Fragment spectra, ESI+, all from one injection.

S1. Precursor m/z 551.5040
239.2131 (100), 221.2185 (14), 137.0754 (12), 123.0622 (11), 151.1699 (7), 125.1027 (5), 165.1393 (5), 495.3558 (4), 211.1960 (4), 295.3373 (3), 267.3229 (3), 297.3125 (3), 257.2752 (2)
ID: Composition C35H67O4+; not identified further. A better scan would help confirm this. Much of the strong signal is not assigned to this ion. It comes off at 23.5 min.

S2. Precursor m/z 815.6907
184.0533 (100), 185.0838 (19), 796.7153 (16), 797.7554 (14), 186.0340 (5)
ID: A weak lead: SM 42:2;O2, C47H93N2O6P, [M+H]+. What was isolated is the M+2 isotope of that ion. It comes off at 23.5 min.

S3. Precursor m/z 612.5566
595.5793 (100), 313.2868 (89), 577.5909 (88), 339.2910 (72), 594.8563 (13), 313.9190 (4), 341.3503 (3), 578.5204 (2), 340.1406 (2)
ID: Best ion formula, uncertain: C37H74NO5+. Much of the strong signal is not assigned to this ion. It comes off at 23.5 min.

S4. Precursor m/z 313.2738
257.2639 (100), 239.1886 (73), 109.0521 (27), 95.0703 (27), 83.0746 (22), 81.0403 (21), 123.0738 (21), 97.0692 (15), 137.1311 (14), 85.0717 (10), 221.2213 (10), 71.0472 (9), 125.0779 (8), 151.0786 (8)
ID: Composition C19H37O3+; not identified further. A better scan would help confirm this. Much of the strong signal is not assigned to this ion. It comes off at 23.6 min.

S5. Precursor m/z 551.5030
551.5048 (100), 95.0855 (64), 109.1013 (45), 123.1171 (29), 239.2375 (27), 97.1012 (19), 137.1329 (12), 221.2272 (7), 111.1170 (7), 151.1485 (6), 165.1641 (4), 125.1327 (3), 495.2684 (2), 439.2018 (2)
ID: Composition C35H67O4+; not identified further. It comes off at 23.6 min.
Peak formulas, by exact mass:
m/z 95.0855 C7H11+
m/z 97.1012 C7H13+
m/z 109.1013 C8H13+
m/z 111.1170 C8H15+
m/z 123.1171 C9H15+
m/z 125.1327 C9H17+
m/z 137.1329 C10H17+
m/z 151.1485 C11H19+
m/z 165.1641 C12H21+
m/z 221.2272 C16H29+
m/z 239.2375 C16H31O+
m/z 551.5048 precursor

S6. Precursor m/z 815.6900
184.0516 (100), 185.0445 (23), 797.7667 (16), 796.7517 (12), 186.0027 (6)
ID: Best ion formula, uncertain: C47H94N2O6P+. What was isolated is the M+2 isotope of that ion. It comes off at 23.6 min.

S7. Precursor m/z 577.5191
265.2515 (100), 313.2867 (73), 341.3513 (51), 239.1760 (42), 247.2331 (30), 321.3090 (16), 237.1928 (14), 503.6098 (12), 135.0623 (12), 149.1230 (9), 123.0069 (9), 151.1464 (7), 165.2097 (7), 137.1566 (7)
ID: Composition C37H69O4+; not identified further. A better scan would help confirm this. It comes off at 23.7 min.

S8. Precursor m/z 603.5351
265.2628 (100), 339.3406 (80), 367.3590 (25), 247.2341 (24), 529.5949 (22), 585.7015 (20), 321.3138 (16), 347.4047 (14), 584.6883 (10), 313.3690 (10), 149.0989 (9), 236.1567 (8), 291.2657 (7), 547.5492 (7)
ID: Best ion formula, uncertain: C39H71O4+. Much of the strong signal is not assigned to this ion. It comes off at 23.7 min.

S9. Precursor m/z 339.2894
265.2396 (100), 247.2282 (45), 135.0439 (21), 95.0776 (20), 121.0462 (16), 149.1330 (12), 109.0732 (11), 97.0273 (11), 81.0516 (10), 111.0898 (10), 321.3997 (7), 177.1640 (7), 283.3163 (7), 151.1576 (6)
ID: Best ion formula, uncertain: C21H39O3+. Possibly formed in the source. Much of the strong signal is not assigned to this ion. It comes off at 23.8 min.

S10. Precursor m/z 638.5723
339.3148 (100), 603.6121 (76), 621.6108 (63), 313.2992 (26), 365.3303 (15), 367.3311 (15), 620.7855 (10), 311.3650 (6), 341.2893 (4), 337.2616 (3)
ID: Best ion formula, uncertain: C39H76NO5+. A better scan would help confirm this. It comes off at 23.8 min.

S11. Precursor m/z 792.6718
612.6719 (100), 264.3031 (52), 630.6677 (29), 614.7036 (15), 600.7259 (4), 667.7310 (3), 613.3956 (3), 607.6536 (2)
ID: Composition C48H90NO7+; not identified further. A better scan would help confirm this. It comes off at 23.8 min.

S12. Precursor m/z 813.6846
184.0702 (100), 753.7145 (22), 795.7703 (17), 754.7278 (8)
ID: Composition C47H94N2O6P+; not identified further. It comes off at 23.9 min.

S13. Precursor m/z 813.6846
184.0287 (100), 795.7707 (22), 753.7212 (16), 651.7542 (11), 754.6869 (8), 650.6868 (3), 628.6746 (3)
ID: Likely formula C47H93N2O6P ([M+H]+, ion C47H94N2O6P+). A better scan would help confirm this. It comes off at 24.1 min.
Peak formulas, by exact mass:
m/z 184.0287 C8H9O3P+•
m/z 754.6869 C46H93NO4P+ loss of CHNO2

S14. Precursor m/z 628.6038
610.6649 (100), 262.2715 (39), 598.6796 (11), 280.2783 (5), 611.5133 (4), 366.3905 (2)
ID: Composition C42H78NO2+; not identified further. A better scan would help confirm this. Much of the strong signal is not assigned to this ion. It comes off at 24.2 min.

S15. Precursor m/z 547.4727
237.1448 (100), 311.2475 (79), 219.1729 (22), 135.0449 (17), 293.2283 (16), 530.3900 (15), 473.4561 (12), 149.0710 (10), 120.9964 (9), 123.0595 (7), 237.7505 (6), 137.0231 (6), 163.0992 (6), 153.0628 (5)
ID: Composition C35H63O4+; not identified further. A better scan would help confirm this. Much of the strong signal is not assigned to this ion. It comes off at 24.3 min.

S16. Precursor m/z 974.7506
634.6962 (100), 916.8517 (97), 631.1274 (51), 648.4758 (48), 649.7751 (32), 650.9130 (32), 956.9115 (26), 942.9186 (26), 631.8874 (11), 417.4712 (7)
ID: Best ion formula, uncertain: C54H104NO13+. A better scan would help confirm this. It comes off at 24.3 min.

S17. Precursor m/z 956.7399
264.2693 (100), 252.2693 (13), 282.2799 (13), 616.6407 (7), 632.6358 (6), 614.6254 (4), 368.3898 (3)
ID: A weak lead: Hex2Cer 42:1;O2, C54H103NO13, [M+H-H2O]+. It comes off at 24.3 min.
Peak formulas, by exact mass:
m/z 252.2693 C17H34N+
m/z 264.2693 C18H34N+
m/z 282.2799 C18H36NO+
m/z 616.6407 C42H82NO+
m/z 632.6358 C42H82NO2+

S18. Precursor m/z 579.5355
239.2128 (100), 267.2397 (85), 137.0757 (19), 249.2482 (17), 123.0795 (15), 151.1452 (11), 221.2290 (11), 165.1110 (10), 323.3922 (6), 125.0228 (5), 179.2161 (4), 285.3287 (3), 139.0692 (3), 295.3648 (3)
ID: Composition C37H71O4+; not identified further. A better scan would help confirm this. It comes off at 24.5 min.

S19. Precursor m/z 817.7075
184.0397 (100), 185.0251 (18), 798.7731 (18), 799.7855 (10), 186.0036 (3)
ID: Best ion formula, uncertain: C47H96N2O6P+. What was isolated is the M+2 isotope of that ion. It comes off at 24.5 min.

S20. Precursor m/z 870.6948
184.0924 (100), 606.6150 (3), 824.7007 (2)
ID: Best ion formula, uncertain: C50H97NO8P+. Much of the strong signal is not assigned to this ion. It comes off at 24.5 min.

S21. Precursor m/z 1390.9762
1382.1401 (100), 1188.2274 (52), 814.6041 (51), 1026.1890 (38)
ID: Best ion formula, uncertain: C75H142NO17P2+. Another ion of the same compound would help confirm this. It comes off at 24.5 min.

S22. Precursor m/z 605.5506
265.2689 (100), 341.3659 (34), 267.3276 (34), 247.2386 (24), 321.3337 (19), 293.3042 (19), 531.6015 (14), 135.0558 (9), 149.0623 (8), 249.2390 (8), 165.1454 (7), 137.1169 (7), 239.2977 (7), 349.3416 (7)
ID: Best ion formula, uncertain: C39H73O4+. It comes off at 24.5 min.

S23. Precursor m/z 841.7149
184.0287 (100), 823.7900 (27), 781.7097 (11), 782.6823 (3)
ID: Likely the lipid SM 44:2;O2 (C49H97N2O6P, [M+H]+). A better scan would help confirm this. It comes off at 24.6 min.
Peak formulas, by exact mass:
m/z 184.0287 C8H9O3P+•

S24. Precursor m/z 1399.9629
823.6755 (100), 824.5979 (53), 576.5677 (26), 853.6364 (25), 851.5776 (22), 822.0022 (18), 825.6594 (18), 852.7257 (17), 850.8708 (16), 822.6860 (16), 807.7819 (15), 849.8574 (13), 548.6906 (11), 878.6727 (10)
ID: Best ion formula, uncertain: C77H141O17P2+. Another ion of the same compound would help confirm this. Much of the strong signal is not assigned to this ion. It comes off at 24.6 min.

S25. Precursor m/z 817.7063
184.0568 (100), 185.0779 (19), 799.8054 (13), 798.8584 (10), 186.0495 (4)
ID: Best ion formula, uncertain: C47H96N2O6P+. What was isolated is the M+2 isotope of that ion. It comes off at 24.6 min.

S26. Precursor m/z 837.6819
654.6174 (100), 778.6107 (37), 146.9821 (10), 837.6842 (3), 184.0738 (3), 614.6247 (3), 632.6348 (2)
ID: Likely the lipid SM 42:1;O2 (C47H95N2O6P, [M+Na]+). It comes off at 24.7 min.
Peak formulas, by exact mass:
m/z 146.9821 C2H5NaO4P+
m/z 778.6107 C44H86NNaO6P+ loss of C3H9N
m/z 837.6842 precursor

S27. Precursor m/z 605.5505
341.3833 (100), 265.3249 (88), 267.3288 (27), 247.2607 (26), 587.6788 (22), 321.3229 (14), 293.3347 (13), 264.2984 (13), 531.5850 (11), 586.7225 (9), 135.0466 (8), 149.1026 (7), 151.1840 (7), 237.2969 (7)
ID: Composition C39H73O4+; not identified further. A better scan would help confirm this. Much of the strong signal is not assigned to this ion. It comes off at 24.7 min.

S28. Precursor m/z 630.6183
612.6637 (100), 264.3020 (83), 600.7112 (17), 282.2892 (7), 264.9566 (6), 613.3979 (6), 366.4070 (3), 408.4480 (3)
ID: Composition C42H80NO2+; not identified further. A better scan would help confirm this. Much of the strong signal is not assigned to this ion. It comes off at 24.7 min.

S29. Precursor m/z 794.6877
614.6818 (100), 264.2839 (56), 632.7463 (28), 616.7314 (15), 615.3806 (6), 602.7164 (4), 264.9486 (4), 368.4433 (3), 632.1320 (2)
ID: Composition C48H92NO7+; not identified further. A better scan would help confirm this. Much of the strong signal is not assigned to this ion. It comes off at 24.7 min.

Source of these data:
Species: Homo sapiens
Mass spectrometer: LTQ Orbitrap Velos
Study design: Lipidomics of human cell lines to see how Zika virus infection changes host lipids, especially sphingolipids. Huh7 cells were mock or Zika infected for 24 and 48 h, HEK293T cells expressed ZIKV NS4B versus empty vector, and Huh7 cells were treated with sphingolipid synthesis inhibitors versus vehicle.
Treatment: vehicle (DMSO)
Method: positive ion mode lipidomics, LC-MS/MS
Material: cultured cells (lipid extract)
Time: 72 h
Strain: Huh7 cell line
Study: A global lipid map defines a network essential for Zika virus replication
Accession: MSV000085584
